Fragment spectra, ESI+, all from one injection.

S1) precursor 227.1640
strong (>30%): 95.0855 [C7H11+] 100.1122 81.0699 [C6H9+] 55.0547 [C4H7+] 67.0544 [C5H7+] 69.0701 [C5H9+] 83.0855 [C6H11+] 109.1013 [C8H13+] 79.0541 [C6H7+] 57.0702 [C4H9+] 93.0699 [C7H9+]
medium (5-30%): 195.1379 [C12H19O2+] 107.0853 [C8H11+] 97.0647 [C6H9O+] 95.0491 [C6H7O+] 81.0336 [C5H5O+] 209.1655 121.1014 [C9H13+] 195.1739 85.0648 [C5H9O+] 83.0490 [C5H7O+] 71.0493 [C4H7O+]
Assignment: Ion C13H23O3+, likely [M+H]+ of C13H22O3; structure open.

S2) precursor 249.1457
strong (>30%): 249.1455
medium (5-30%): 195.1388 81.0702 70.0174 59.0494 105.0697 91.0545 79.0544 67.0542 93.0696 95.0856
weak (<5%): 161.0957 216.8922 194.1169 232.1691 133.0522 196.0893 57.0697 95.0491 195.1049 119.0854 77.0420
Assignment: Small ions: 95.0856 C7H11+, 95.0491 C6H7O+, 93.0696 C7H9+, 81.0702 C6H9+, 79.0544 C6H7+, 67.0542 C5H7+, 59.0494 C3H7O+, 57.0697 C4H9+.

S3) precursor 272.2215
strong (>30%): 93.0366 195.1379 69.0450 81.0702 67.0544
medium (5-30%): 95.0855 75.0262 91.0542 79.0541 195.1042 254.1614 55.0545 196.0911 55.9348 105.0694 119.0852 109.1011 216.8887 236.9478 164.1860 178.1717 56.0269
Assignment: Best ion formula, uncertain: C15H30NO3+. Some main peaks are unassigned, so the spectrum may be mixed.
